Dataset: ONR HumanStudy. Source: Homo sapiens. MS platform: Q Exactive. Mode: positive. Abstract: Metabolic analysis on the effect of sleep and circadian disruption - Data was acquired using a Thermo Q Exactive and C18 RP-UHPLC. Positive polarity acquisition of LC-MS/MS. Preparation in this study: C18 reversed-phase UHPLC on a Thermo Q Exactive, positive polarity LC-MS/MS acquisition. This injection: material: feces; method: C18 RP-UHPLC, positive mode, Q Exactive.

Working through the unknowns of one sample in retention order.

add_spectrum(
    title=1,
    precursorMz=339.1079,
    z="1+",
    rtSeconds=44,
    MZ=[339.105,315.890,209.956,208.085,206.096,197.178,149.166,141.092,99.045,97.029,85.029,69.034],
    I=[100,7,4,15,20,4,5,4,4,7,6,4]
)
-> Ion formula probably C14H20NaO8+. This ion alone may not settle the call.

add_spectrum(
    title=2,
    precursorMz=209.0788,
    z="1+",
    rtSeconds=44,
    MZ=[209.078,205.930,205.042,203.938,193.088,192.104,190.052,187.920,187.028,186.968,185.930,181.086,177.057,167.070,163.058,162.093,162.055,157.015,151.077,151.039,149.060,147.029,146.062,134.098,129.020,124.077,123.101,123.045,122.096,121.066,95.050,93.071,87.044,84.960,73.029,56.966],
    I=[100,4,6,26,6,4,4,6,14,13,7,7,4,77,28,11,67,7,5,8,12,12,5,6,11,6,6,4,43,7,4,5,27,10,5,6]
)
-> Ion formula probably C9H14NaO4+. This ion alone may not settle the call.

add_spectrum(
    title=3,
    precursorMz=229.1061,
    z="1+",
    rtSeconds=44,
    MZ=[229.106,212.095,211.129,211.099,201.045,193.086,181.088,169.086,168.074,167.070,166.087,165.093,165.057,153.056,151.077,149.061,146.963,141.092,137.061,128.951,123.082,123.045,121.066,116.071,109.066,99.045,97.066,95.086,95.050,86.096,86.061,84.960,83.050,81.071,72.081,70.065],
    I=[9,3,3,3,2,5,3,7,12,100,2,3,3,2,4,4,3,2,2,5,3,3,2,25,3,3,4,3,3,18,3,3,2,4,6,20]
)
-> Small ions: 86.096 C5H12N+, 72.081 C4H10N+, 70.065 C4H8N+. Often a marker: 86.096 (leucine or isoleucine immonium), 70.065 (proline immonium); isomers are possible.
